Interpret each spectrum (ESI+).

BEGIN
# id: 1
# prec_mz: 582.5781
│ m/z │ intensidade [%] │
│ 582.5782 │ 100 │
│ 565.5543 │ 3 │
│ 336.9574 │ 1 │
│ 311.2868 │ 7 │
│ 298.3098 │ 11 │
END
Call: Tentatively the lipid Cer 37:0;O2 (C37H75NO3, [M+H]+). Elutes at 534 s.
Assigned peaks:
  582.5782 C37H76NO3+ (precursor)
  565.5543 C37H73O3+
  298.3098 C19H40NO+

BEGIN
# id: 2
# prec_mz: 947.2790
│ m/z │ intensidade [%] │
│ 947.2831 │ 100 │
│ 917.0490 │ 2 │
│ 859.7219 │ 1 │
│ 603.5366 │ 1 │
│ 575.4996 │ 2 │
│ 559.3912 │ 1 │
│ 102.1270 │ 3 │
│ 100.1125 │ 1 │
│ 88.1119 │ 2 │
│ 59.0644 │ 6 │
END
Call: Small ions: 102.1270 C6H16N+, 100.1125 C6H14N+, 88.1119 C5H14N+. Elutes at 566 s.

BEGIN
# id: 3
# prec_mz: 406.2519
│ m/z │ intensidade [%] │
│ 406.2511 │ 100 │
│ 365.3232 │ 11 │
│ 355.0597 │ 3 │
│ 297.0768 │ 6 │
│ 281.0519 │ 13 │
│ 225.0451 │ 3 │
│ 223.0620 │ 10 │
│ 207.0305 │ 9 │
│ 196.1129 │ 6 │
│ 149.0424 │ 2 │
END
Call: Best ion formula, uncertain: C30H32N+. A better scan would help confirm this. Elutes at 218 s.

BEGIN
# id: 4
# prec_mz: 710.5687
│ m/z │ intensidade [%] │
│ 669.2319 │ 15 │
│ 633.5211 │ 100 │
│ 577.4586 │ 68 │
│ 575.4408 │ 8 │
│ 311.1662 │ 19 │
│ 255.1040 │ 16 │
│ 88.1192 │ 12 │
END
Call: Candidate ion formulas, none certain: C45H76NO5+ 0.19. Elutes at 527 s.

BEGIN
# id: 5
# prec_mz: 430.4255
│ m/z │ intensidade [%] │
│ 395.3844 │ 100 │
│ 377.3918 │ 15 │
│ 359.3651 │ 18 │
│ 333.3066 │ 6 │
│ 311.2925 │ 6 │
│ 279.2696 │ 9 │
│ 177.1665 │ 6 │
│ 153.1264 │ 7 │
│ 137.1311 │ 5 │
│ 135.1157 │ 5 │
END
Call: Best ion formula, uncertain: C26H56NO3+. A better scan would help confirm this. Elutes at 225 s.

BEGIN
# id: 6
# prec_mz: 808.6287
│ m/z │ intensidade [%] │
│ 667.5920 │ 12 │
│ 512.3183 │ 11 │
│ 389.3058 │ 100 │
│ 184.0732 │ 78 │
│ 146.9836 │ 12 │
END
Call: Best ion formula, uncertain: C46H87N3O6P+. Elutes at 493 s.
Assigned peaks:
  184.0732 C5H15NO4P+
  146.9836 C4H4O4P+

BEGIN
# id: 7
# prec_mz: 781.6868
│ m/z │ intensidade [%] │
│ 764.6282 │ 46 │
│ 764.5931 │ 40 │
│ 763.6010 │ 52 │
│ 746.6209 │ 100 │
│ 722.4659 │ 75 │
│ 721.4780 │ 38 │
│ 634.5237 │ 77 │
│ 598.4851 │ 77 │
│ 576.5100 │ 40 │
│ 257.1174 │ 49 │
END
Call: No confident match or formula. Elutes at 533 s.

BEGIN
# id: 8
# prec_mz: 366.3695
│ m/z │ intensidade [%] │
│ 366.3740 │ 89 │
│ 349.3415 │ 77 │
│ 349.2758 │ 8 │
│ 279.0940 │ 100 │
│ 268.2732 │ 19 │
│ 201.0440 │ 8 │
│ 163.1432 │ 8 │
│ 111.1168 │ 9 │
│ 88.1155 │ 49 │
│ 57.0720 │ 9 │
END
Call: Small ions: 163.1432 C7H19N2O2+, 111.1168 C8H15+. Elutes at 327 s.

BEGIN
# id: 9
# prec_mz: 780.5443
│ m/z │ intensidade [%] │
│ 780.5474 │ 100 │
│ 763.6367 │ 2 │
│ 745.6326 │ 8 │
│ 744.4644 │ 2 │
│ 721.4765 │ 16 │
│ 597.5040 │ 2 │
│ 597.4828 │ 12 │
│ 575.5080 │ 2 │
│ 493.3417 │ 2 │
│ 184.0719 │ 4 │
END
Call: Best ion formula, uncertain: C42H80NNaO8P+. This spectrum alone may not be enough to confirm it. Elutes at 577 s.
Assigned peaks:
  780.5474 C42H80NNaO8P+ (precursor)
  721.4765 C39H71NaO8P+

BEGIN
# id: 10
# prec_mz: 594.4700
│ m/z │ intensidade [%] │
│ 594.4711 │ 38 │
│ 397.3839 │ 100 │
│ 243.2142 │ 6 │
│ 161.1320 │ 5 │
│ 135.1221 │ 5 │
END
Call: Tentatively Daucosterol, CCC(CCC(C)C1CCC2C3CC=C4CC(OC5OC(CO)C(O)C(O)C5O)CCC4(C)C3CCC12C)C(C)C or a related isomer (C35H60O6, [M+NH4]+). A better scan would help confirm this. Elutes at 286 s.
Assigned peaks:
  594.4711 C35H64NO6+ (precursor)
  397.3839 C29H49+
  161.1320 C12H17+
Possible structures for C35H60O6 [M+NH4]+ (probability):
  Daucosterol, CCC(CCC(C)C1CCC2C3CC=C4CC(OC5OC(CO)C(O)C(O)C5O)CCC4(C)C3CCC12C)C(C)C: 0.30
  something else: 0.70

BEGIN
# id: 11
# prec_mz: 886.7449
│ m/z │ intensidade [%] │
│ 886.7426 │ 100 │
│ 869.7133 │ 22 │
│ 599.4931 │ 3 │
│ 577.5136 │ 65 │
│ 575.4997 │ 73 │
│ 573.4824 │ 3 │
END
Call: Best ion formula, uncertain: C55H100NO7+. Elutes at 591 s.

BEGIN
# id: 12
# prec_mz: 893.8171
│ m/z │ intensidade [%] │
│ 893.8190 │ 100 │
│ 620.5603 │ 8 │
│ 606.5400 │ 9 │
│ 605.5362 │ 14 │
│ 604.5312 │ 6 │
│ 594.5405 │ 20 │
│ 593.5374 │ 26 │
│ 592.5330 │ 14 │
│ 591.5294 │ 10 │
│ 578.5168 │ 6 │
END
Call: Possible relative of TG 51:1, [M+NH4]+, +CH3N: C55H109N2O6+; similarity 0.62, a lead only. Elutes at 647 s.

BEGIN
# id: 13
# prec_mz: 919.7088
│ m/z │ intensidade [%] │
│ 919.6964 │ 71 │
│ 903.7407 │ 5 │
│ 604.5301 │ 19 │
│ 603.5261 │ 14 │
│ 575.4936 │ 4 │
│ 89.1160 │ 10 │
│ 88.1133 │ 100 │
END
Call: Best ion formula, uncertain: C57H100KO6+. Another ion of the same compound would help confirm this. Elutes at 621 s.

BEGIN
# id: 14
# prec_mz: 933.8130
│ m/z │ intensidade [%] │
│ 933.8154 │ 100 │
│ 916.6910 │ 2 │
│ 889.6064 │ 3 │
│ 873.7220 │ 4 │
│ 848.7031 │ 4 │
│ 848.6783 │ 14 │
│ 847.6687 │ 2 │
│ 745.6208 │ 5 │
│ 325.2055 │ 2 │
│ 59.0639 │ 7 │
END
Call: Best ion formula, uncertain: C57H109N2O7+. Another ion of the same compound would help confirm this. Elutes at 588 s.

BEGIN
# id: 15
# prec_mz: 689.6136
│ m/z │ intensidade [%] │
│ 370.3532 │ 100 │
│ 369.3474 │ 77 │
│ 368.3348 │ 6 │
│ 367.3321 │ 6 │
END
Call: Candidate ion formulas, none certain: C43H81N2O4+ 0.43. Elutes at 630 s.

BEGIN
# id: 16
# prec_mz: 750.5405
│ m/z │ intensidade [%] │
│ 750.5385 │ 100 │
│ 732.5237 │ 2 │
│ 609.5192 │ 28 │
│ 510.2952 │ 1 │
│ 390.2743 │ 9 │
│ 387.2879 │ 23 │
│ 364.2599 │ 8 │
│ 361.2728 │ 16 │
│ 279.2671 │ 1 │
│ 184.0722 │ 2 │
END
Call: The ion is C43H77NO7P+. Likely class: Glycerophospholipids. Elutes at 404 s.
Assigned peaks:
  750.5385 C43H77NO7P+ (precursor)
  510.2952 C27H45NO6P+
  390.2743 C20H41NO4P+
  387.2879 C25H39O3+
  364.2599 C18H39NO4P+
  361.2728 C23H37O3+
  279.2671 C19H35O+
  184.0722 C5H15NO4P+

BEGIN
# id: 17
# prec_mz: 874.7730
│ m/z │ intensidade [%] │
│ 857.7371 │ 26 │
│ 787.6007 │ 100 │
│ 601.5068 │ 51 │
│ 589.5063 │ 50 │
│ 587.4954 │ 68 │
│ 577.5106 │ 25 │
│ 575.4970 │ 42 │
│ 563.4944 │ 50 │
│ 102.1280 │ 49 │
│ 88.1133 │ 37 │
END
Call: Best ion formula, uncertain: C55H104NO6+. A better scan would help confirm this. Elutes at 586 s.

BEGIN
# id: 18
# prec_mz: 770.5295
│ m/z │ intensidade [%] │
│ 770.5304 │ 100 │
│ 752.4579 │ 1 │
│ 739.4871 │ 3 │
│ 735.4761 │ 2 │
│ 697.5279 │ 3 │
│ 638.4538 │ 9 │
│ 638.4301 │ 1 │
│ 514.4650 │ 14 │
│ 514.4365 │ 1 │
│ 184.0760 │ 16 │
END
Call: Likely the lipid PC 34:4;O (C42H76NO9P, [M+H]+). Elutes at 305 s.
Assigned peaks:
  770.5304 C42H77NO9P+ (precursor)
  739.4871 C41H72O9P+
  638.4538 C36H65NO6P+
  514.4365 C30H61NO3P+
  184.0760 C12H10NO+

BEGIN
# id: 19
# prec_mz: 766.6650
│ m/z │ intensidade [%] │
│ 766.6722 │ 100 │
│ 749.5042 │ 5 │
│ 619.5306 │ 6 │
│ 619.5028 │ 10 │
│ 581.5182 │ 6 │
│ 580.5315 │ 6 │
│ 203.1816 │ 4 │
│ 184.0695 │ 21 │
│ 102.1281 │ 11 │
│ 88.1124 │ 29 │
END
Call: Small ions: 102.1281 C6H16N+, 88.1124 C5H14N+. Elutes at 563 s.

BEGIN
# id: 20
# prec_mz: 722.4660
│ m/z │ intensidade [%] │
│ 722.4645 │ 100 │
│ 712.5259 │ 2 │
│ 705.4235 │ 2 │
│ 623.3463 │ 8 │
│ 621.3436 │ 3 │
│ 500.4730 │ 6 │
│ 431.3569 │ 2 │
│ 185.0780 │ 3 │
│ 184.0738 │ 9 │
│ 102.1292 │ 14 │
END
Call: No confident match or formula. Elutes at 325 s.

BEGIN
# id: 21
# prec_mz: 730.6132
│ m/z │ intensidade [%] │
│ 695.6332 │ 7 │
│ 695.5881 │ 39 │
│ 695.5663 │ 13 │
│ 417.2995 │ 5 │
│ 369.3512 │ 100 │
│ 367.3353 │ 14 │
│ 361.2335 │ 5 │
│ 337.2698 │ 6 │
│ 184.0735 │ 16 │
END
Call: Tentatively the lipid CE 22:6;O (C49H76O3, [M+NH4]+). A better scan would help confirm this. Elutes at 555 s.
Assigned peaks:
  369.3512 C27H45+
  367.3353 C27H43+

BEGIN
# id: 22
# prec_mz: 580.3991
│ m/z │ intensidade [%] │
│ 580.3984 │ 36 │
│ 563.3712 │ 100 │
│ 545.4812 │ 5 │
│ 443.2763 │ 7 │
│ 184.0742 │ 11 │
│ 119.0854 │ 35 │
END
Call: Small ions: 119.0854 C9H11+. Candidate ion formulas, none certain: C36H54NO5+ 0.18. Elutes at 239 s.

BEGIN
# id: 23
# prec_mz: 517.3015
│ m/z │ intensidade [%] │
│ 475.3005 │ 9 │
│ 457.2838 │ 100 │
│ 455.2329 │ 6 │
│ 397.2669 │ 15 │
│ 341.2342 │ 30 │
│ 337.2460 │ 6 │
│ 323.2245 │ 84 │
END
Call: Losses from the precursor: C2H4O2 to 457.2838. Candidate ion formulas, none certain: C25H46N2O7P+ 0.20. Elutes at 225 s.

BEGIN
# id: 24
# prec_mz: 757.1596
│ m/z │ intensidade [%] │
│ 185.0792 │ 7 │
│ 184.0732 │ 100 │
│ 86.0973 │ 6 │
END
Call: Small ions: 86.0973 C5H12N+. Candidate ion formulas, none certain: C22H38N4O23P+ 0.11. Elutes at 376 s.

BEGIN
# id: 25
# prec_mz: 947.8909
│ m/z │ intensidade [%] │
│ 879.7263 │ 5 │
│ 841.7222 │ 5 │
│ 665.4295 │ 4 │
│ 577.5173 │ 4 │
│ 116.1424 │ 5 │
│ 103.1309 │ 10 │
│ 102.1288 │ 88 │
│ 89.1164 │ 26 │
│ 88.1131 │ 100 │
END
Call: Small ions: 102.1288 C6H16N+, 88.1131 C5H14N+. Elutes at 629 s.

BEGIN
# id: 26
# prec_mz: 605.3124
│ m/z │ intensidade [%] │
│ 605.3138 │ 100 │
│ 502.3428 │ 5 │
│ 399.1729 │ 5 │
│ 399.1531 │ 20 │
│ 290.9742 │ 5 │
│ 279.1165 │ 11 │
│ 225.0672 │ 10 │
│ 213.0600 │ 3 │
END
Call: Best ion formula, uncertain: C33H51O6P2+. Elutes at 281 s.

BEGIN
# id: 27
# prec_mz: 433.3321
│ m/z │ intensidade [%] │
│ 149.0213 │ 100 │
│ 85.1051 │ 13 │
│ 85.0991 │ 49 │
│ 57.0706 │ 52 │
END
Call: The ion is C27H45O4+. A better scan would help confirm this. Elutes at 307 s.

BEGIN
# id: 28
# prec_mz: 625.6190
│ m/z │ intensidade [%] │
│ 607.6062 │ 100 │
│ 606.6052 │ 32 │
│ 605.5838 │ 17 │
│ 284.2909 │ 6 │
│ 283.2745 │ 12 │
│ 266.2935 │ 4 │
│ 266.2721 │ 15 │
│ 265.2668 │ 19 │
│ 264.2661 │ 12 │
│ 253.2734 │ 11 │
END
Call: Best ion formula, uncertain: C39H81N2O3+. Elutes at 511 s.

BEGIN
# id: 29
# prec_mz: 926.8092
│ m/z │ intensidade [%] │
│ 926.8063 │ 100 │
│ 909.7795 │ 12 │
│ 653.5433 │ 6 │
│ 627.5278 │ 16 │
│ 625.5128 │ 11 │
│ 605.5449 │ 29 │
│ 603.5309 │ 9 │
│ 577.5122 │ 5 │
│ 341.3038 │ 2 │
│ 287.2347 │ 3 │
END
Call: Best ion formula, uncertain: C59H106NO6+. The selected precursor is its M+2 isotope peak. Elutes at 637 s.

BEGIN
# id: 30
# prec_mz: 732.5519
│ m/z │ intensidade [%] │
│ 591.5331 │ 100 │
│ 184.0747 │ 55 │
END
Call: Best ion formula, uncertain: C40H79NO8P+. Likely class: Glycerophospholipids. Elutes at 424 s.
Assigned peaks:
  591.5331 C38H71O4+
  184.0747 C12H10NO+

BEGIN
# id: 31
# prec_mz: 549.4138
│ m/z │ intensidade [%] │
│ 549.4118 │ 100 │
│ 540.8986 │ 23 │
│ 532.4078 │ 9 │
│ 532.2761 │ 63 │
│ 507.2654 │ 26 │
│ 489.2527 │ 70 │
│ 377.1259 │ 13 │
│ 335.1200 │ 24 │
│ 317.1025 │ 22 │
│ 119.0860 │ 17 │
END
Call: Small ions: 119.0860 C9H11+. Elutes at 221 s.

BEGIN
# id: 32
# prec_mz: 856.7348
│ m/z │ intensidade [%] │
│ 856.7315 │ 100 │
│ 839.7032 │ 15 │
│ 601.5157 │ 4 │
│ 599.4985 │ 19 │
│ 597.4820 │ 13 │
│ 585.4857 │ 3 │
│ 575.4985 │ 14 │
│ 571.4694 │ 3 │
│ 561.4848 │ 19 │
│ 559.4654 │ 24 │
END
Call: The ion is C54H98NO6+. Likely class: Glycerolipids. Elutes at 597 s.
Assigned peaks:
  856.7315 C54H98NO6+ (precursor)
  601.5157 C39H69O4+
  599.4985 C39H67O4+
  585.4857 C38H65O4+
  575.4985 C37H67O4+
  571.4694 C37H63O4+
  561.4848 C36H65O4+

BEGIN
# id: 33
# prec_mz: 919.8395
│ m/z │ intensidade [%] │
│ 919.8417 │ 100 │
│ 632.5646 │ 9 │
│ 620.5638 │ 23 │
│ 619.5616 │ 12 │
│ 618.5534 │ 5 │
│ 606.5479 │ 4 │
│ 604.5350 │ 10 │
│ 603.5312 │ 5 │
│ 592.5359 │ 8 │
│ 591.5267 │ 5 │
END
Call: Best ion formula, uncertain: C58H112NO6+. The selected precursor is its M+1 isotope peak. Elutes at 654 s.

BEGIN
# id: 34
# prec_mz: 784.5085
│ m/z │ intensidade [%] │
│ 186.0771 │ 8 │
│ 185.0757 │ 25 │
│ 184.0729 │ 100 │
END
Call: Tentatively the lipid PC 34:5;O2 (C42H74NO10P, [M+H]+). Elutes at 374 s.
Assigned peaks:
  184.0729 C5H15NO4P+

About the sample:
Species: Homo sapiens
Clinical group: metabolic syndrome
Material: plasma
Time: visit 1
Study: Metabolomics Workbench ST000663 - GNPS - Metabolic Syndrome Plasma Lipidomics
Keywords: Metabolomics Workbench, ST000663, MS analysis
